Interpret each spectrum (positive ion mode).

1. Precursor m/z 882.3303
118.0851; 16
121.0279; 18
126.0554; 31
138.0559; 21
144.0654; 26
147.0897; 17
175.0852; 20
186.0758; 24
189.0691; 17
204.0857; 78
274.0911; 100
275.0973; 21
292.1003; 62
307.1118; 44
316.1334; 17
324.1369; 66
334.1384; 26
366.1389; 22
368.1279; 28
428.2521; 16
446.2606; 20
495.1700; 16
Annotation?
Small ions: 144.0654 C6H10NO3+, 126.0554 C6H8NO2+. Eluted at 1.7 min.

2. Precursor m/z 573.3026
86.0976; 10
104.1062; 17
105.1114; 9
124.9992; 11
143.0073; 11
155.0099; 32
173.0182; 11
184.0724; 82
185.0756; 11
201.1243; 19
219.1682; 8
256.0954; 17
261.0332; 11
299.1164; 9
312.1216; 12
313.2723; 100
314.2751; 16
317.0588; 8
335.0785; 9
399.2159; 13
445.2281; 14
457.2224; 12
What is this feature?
Small ions: 104.1062 C5H14NO+. Commonly read as 104.1062 (choline), though other structures fit. Eluted at 3.3 min.

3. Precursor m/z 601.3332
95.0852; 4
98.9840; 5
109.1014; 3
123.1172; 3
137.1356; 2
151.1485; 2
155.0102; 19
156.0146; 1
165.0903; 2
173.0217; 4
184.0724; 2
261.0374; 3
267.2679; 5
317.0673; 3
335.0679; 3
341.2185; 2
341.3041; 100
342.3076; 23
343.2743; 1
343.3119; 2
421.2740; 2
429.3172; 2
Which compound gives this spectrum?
Likely the lipid LPI 18:0 (C27H53O12P, [M+H]+). Eluted at 3.7 min.
Fragment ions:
95.0852 C7H11+
98.9840 H4O4P+
155.0102 C3H8O5P+
267.2679 C18H35O+
341.3041 C21H41O3+

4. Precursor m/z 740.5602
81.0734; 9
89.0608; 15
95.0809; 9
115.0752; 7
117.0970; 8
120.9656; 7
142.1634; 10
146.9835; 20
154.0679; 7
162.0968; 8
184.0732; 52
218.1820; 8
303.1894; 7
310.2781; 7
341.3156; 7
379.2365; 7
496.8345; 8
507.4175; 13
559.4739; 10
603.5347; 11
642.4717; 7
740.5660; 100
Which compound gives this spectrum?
Small ions: 115.0752 C6H11O2+. Eluted at 7.7 min.

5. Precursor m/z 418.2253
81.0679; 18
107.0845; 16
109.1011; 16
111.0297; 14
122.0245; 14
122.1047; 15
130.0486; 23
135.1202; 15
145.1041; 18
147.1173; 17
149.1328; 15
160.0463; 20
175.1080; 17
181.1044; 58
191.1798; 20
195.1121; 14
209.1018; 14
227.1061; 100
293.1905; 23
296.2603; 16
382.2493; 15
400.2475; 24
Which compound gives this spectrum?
Precursor loses HCl to 382.2493. Small ions: 149.1328 C11H17+, 147.1173 C11H15+, 109.1011 C8H13+. Eluted at 2.4 min.

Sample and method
Sample origin: Mus musculus
Instrument: impact
Study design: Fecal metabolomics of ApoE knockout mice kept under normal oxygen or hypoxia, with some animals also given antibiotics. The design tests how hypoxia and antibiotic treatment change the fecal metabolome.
Genotype: ApoE knockout
Material: feces
Project: ApoE-Knockout Mice Hypoxia Antibiotics
Tags: Fecal, Mouse, Hypoxia
Repository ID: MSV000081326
